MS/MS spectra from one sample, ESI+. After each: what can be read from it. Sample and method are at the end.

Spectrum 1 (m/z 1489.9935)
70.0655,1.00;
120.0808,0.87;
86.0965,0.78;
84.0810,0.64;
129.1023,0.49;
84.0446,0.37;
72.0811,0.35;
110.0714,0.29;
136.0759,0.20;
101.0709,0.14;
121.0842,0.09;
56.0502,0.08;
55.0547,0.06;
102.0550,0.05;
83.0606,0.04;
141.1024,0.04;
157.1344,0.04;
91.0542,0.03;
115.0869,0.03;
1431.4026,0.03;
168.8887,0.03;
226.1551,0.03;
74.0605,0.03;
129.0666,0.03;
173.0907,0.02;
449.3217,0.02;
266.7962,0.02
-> By mass alone: 136.0759 C8H10NO+, 129.1023 C6H13N2O+, 120.0808 C8H10N+, 110.0714 C5H8N3+, 102.0550 C4H8NO2+, 101.0709 C4H9N2O+, 86.0965 C5H12N+, 84.0810 C5H10N+, 84.0446 C4H6NO+, 72.0811 C4H10N+, 70.0655 C4H8N+, 56.0502 C3H6N+, 55.0547 C4H7+. Commonly read as 136.0759 (tyrosine immonium), 120.0808 (phenylalanine immonium), 110.0714 (histidine immonium), though other structures fit. tR 4.5 min.

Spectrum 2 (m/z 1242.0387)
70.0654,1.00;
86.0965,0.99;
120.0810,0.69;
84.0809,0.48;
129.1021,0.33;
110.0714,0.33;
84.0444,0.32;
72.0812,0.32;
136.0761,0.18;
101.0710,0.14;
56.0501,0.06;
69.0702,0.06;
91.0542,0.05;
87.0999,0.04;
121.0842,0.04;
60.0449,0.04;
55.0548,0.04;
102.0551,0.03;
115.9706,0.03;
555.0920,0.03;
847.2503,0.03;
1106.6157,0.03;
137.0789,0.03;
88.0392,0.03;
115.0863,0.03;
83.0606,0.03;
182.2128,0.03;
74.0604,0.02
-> By mass alone: 136.0761 C8H10NO+, 120.0810 C8H10N+, 110.0714 C5H8N3+, 101.0710 C4H9N2O+, 86.0965 C5H12N+, 84.0809 C5H10N+, 84.0444 C4H6NO+, 72.0812 C4H10N+, 70.0654 C4H8N+, 69.0702 C5H9+, 56.0501 C3H6N+. Commonly read as 136.0761 (tyrosine immonium), 120.0810 (phenylalanine immonium), 110.0714 (histidine immonium), though other structures fit. tR 4.5 min.

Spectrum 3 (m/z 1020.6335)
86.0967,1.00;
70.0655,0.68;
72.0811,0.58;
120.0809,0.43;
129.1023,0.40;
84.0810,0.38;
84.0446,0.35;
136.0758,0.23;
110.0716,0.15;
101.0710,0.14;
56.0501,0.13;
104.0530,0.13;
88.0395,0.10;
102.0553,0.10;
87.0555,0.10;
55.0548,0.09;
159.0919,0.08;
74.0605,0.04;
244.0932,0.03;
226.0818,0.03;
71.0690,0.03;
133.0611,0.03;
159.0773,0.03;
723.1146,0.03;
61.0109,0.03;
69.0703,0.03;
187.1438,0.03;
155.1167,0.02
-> By mass alone: 159.0919 C10H11N2+, 136.0758 C8H10NO+, 129.1023 C6H13N2O+, 120.0809 C8H10N+, 102.0553 C4H8NO2+, 101.0710 C4H9N2O+, 88.0395 C3H6NO2+, 87.0555 C3H7N2O+, 86.0967 C5H12N+, 84.0810 C5H10N+, 84.0446 C4H6NO+, 72.0811 C4H10N+, 70.0655 C4H8N+, 56.0501 C3H6N+, 55.0548 C4H7+. Commonly read as 136.0758 (tyrosine immonium), 120.0809 (phenylalanine immonium), 86.0967 (leucine or isoleucine immonium), though other structures fit. tR 4.7 min.

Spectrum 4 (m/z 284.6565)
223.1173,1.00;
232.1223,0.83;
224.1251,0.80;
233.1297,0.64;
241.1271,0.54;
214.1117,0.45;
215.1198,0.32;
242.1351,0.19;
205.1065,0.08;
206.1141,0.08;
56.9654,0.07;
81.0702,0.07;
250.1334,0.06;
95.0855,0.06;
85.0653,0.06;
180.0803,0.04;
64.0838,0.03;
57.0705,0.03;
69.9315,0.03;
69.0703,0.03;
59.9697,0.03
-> By mass alone: 81.0702 C6H9+. tR 4.9 min.

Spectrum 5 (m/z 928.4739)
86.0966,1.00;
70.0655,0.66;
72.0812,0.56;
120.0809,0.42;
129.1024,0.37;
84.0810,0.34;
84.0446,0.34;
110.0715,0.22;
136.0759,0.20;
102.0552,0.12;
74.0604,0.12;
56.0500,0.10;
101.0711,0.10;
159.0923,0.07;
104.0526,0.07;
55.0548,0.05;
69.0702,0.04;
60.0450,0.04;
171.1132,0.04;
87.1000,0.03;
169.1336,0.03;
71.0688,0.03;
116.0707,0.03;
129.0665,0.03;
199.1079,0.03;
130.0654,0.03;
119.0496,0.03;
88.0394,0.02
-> By mass alone: 159.0923 C10H11N2+, 136.0759 C8H10NO+, 129.1024 C6H13N2O+, 120.0809 C8H10N+, 102.0552 C4H8NO2+, 101.0711 C4H9N2O+, 86.0966 C5H12N+, 84.0810 C5H10N+, 84.0446 C4H6NO+, 74.0604 C3H8NO+, 72.0812 C4H10N+, 70.0655 C4H8N+, 56.0500 C3H6N+. Commonly read as 136.0759 (tyrosine immonium), 120.0809 (phenylalanine immonium), 86.0966 (leucine or isoleucine immonium), though other structures fit. tR 4.9 min.

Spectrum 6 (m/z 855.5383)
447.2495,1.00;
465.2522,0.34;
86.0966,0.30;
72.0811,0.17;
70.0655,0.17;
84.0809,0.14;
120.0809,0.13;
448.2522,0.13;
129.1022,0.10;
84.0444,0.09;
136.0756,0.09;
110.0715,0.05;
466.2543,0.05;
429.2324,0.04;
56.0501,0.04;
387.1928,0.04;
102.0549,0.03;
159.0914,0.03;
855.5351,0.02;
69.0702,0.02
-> By mass alone: 120.0809 C8H10N+, 110.0715 C5H8N3+, 86.0966 C5H12N+, 84.0809 C5H10N+, 84.0444 C4H6NO+, 72.0811 C4H10N+, 70.0655 C4H8N+. Commonly read as 86.0966 (leucine or isoleucine immonium), 70.0655 (proline immonium), though other structures fit. tR 5.0 min.

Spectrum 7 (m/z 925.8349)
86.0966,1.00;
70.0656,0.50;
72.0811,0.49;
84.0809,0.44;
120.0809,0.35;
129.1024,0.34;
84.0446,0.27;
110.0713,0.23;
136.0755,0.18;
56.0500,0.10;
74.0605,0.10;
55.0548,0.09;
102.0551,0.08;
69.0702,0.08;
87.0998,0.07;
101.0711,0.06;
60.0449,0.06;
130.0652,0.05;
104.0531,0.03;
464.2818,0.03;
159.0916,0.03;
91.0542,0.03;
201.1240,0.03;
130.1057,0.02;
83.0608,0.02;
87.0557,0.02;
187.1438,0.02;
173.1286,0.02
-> By mass alone: 130.0652 C9H8N+, 129.1024 C6H13N2O+, 120.0809 C8H10N+, 110.0713 C5H8N3+, 102.0551 C4H8NO2+, 101.0711 C4H9N2O+, 86.0966 C5H12N+, 84.0809 C5H10N+, 84.0446 C4H6NO+, 74.0605 C3H8NO+, 72.0811 C4H10N+, 70.0656 C4H8N+, 69.0702 C5H9+, 60.0449 C2H6NO+, 56.0500 C3H6N+, 55.0548 C4H7+. Commonly read as 120.0809 (phenylalanine immonium), 110.0713 (histidine immonium), 86.0966 (leucine or isoleucine immonium), though other structures fit. tR 5.0 min.

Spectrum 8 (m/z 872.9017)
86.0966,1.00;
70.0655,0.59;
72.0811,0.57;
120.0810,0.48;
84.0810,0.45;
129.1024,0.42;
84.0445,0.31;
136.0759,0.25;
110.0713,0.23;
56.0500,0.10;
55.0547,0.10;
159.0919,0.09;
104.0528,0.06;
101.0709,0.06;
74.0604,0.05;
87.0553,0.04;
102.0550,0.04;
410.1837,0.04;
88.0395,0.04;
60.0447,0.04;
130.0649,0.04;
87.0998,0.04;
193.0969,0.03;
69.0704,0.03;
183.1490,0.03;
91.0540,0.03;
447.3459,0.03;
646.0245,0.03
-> By mass alone: 159.0919 C10H11N2+, 136.0759 C8H10NO+, 129.1024 C6H13N2O+, 120.0810 C8H10N+, 110.0713 C5H8N3+, 101.0709 C4H9N2O+, 86.0966 C5H12N+, 84.0810 C5H10N+, 84.0445 C4H6NO+, 72.0811 C4H10N+, 70.0655 C4H8N+, 56.0500 C3H6N+, 55.0547 C4H7+. Commonly read as 136.0759 (tyrosine immonium), 120.0810 (phenylalanine immonium), 110.0713 (histidine immonium), though other structures fit. tR 5.0 min.

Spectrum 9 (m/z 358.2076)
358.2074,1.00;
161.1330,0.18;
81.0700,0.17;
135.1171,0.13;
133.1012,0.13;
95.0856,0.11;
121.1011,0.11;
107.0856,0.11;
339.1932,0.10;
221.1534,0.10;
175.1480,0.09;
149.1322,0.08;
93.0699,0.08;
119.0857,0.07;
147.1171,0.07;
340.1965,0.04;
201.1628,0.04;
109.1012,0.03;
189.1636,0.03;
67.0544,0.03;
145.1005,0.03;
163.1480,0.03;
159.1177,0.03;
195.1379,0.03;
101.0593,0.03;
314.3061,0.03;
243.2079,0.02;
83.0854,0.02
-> Ion formula probably C20H30NaO4+. The selected precursor is its M+1 isotope peak. tR 5.1 min.

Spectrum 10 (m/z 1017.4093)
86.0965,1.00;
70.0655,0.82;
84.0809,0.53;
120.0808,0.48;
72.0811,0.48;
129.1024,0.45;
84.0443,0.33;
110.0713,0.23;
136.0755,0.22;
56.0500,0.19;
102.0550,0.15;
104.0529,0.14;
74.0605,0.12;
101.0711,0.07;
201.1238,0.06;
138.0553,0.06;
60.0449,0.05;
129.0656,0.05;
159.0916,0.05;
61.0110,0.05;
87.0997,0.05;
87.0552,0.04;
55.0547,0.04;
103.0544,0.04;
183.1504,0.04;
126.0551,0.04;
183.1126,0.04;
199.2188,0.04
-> By mass alone: 138.0553 C7H8NO2+, 129.1024 C6H13N2O+, 120.0808 C8H10N+, 110.0713 C5H8N3+, 102.0550 C4H8NO2+, 101.0711 C4H9N2O+, 86.0965 C5H12N+, 84.0809 C5H10N+, 84.0443 C4H6NO+, 74.0605 C3H8NO+, 72.0811 C4H10N+, 70.0655 C4H8N+, 56.0500 C3H6N+. Commonly read as 120.0808 (phenylalanine immonium), 110.0713 (histidine immonium), 86.0965 (leucine or isoleucine immonium), though other structures fit. tR 5.1 min.

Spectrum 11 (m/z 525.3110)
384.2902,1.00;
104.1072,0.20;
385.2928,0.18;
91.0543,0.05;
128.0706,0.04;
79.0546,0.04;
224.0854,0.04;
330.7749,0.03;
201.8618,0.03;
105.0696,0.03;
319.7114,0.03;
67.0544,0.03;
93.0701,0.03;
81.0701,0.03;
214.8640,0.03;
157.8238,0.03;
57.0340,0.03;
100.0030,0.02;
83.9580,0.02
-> By mass alone: 104.1072 C5H14NO+, 91.0543 C7H7+. Commonly read as 104.1072 (choline), though other structures fit. Candidate ion formulas, none certain: C26H45N4O5S+ 0.11. tR 5.7 min.

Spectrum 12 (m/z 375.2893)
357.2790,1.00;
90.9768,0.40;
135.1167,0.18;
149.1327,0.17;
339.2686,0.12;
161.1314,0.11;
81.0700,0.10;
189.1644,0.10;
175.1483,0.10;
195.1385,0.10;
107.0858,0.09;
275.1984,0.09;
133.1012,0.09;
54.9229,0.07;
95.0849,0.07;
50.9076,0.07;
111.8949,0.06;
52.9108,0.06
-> C24H39O3+; most likely C24H38O3 as [M+H]+. No structure assigned. Class: Steroids and steroid derivatives. tR 5.7 min.
Peak formulas, by exact mass: 81.0700: C6H9+; 95.0849: C7H11+; 107.0858: C8H11+; 133.1012: C10H13+; 135.1167: C10H15+; 149.1327: C11H17+; 175.1483: C13H19+; 189.1644: C14H21+; 195.1385: C12H19O2+; 339.2686: C24H35O+ (loss of 2 H2O); 357.2790: C24H37O2+ (loss of H2O)

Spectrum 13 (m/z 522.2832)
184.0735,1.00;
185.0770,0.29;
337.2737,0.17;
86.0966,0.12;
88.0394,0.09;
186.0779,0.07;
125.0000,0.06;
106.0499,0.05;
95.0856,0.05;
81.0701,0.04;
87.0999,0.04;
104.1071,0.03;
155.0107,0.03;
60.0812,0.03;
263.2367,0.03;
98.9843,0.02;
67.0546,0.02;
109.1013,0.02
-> Probably LPS 18:2, C24H44NO9P, as [M+H]+. A better scan would help confirm this. tR 5.9 min.
Peak formulas, by exact mass: 86.0966: C5H12N+; 88.0394: C3H6NO2+; 95.0856: C7H11+; 106.0499: C3H8NO3+; 125.0000: C2H6O4P+; 184.0735: C5H15NO4P+; 337.2737: C21H37O3+

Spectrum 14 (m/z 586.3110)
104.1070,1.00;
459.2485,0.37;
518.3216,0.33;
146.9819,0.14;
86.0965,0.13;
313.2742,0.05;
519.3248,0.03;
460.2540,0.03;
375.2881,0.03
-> By mass alone: 104.1070 C5H14NO+, 86.0965 C5H12N+. Commonly read as 104.1070 (choline), though other structures fit. Candidate ion formulas, none certain: C27H50NNaO9P+ 0.18. tR 6.2 min.

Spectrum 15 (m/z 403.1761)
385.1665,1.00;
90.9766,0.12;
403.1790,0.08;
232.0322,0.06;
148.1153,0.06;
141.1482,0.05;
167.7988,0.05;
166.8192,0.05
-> Mass differences fit H2O to 385.1665. Candidate ion formulas, none certain: C22H27O7+ 0.85. The first would be C22H26O7 as [M+H]+. tR 6.3 min.

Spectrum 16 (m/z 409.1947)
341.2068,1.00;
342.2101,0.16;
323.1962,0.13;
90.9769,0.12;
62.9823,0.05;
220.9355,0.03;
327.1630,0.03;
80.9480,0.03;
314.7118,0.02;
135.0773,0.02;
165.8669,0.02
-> Ion formula probably C18H30N2NaO7+. This ion alone may not settle the call. tR 6.3 min.
Peak formulas, by exact mass: 323.1962: C17H27N2O4+ (loss of CH3NaO3); 341.2068: C17H29N2O5+ (loss of CHNaO2)

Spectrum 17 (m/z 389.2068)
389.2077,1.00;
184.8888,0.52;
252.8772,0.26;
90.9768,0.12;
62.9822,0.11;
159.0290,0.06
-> Ion formula probably C21H29N2O5+. This ion alone may not settle the call. Much of the strong signal is not assigned to this ion. tR 6.5 min.

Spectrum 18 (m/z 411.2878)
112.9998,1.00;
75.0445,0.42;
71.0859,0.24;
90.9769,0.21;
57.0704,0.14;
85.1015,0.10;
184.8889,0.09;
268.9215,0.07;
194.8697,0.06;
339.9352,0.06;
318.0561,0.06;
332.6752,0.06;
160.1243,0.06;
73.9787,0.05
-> Tentatively mlpa(O-16:0), CCCCCCCCCCCCCCCCOCC(O)COP(=O)(O)OC or a related isomer (C20H43O6P, [M+H]+). Class: Glycerophospholipids. tR 7.4 min.
Possible structures for C20H43O6P [M+H]+ (probability): 0.61 mlpa(O-16:0), CCCCCCCCCCCCCCCCOCC(O)COP(=O)(O)OC; 0.39 something else
Peak formulas, by exact mass: 57.0704: C4H9+; 71.0859: C5H11+; 75.0445: C3H7O2+; 85.1015: C6H13+; 112.9998: CH6O4P+

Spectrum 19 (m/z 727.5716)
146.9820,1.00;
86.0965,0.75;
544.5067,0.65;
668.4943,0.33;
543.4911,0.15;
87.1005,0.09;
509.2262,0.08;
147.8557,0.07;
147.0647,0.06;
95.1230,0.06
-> C39H81N2NaO6P+; most likely C39H81N2O6P as [M+Na]+. No structure assigned. tR 7.4 min.
Peak formulas, by exact mass: 86.0965: C5H12N+; 146.9820: C2H5NaO4P+
